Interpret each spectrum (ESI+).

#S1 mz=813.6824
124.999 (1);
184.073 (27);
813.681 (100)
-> Likely formula C47H93N2O6P ([M+H]+, ion C47H94N2O6P+). Class: Sphingolipids. Elutes at 455 s.
Peak assignments: 813.681 = precursor | 184.073 = C5H15NO4P+

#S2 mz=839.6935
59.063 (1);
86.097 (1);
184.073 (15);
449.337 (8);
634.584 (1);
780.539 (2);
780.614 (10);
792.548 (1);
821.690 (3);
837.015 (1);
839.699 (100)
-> Best ion formula, uncertain: C49H96N2O6P+. This scan alone may not settle the call. Elutes at 470 s.

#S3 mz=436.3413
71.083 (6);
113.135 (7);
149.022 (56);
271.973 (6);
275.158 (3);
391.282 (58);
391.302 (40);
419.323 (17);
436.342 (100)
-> The ion is C26H46NO4+. This scan alone may not settle the call. Elutes at 472 s.

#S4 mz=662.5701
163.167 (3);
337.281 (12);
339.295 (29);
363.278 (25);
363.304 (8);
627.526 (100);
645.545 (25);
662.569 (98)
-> The ion is C41H76NO5+. Elutes at 475 s.

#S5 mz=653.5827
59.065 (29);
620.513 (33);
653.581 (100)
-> The ion is C39H77N2O5+. Another ion of the same compound would help confirm this. Elutes at 480 s.

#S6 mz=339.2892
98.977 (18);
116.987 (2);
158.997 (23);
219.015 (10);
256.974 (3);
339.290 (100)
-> The ion is C21H39O3+. May be an in-source fragment. Elutes at 482 s.

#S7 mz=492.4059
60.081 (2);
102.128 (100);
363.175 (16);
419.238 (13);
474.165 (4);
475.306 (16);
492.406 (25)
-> Formula candidates: C30H54NO4+ (score 0.29, explains 40%). By mass alone: 102.128 C6H16N+. Elutes at 487 s.

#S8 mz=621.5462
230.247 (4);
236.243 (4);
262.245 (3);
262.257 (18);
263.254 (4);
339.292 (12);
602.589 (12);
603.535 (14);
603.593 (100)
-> Best ion formula, uncertain: C39H73O5+. Some main peaks are unassigned, so the spectrum may be mixed. Elutes at 488 s.

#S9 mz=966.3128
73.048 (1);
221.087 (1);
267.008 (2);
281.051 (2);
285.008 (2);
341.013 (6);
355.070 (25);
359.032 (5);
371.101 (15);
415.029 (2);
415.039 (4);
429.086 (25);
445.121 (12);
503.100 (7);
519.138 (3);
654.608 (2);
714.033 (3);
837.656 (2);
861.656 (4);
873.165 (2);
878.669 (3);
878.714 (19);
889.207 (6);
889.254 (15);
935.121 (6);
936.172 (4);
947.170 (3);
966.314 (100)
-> Likely siloxane background ion. This scan alone may not settle the call. Elutes at 494 s.

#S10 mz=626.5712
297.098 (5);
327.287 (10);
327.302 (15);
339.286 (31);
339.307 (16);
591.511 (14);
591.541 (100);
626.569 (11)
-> The ion is C38H76NO5+. This scan alone may not settle the call. Elutes at 495 s.

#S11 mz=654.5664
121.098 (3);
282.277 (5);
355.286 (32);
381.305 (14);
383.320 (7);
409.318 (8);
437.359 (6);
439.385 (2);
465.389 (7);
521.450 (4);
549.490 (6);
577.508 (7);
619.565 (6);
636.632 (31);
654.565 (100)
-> Best ion formula, uncertain: C39H76NO6+. This scan alone may not settle the call. Elutes at 509 s.

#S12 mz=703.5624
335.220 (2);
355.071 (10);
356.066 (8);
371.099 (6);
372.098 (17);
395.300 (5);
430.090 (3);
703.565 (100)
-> Best ion formula, uncertain: C45H76NaO4+. Another ion of the same compound would help confirm this. Elutes at 519 s.

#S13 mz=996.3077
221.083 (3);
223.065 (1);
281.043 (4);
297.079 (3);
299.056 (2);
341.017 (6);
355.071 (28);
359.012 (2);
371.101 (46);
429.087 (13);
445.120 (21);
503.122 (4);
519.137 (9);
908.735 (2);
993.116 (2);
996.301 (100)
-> Likely siloxane background ion. Elutes at 525 s.

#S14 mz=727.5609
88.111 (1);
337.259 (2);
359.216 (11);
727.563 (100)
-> The ion is C47H76NaO4+. Another ion of the same compound would help confirm this. Elutes at 530 s.

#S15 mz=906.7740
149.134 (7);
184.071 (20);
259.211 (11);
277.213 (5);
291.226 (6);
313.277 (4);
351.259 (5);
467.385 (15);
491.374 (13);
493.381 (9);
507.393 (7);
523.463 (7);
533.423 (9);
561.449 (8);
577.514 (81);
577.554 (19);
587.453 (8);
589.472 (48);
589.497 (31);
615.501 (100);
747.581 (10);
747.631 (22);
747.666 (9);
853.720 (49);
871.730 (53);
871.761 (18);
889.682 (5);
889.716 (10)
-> The ion is C55H104NO8+. This scan alone may not settle the call. Elutes at 533 s.

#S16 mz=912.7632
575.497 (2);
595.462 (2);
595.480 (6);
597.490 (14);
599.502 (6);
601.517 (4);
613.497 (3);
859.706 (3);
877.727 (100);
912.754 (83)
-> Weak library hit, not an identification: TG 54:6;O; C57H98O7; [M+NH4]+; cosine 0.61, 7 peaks. Mass differences fit H2O + NH3 to 877.727. Elutes at 536 s.

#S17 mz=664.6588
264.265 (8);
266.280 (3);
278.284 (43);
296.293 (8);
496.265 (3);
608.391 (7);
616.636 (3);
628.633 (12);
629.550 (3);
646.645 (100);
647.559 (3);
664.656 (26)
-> Best ion formula, uncertain: C43H86NO3+. This scan alone may not settle the call. Elutes at 544 s.

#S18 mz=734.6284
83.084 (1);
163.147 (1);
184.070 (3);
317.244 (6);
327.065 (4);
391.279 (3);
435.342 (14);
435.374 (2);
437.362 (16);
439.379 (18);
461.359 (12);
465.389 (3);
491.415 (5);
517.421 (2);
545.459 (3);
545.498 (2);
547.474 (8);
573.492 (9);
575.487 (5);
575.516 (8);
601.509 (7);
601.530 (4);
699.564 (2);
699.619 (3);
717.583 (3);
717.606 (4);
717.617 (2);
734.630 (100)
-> Best ion formula, uncertain: C45H84NO6+. Elutes at 545 s.

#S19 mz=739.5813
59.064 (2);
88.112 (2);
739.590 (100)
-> Best ion formula, uncertain: C45H80NaO6+. Another ion of the same compound would help confirm this. Elutes at 545 s.

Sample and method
This injection: run type: pooled QC
Dataset: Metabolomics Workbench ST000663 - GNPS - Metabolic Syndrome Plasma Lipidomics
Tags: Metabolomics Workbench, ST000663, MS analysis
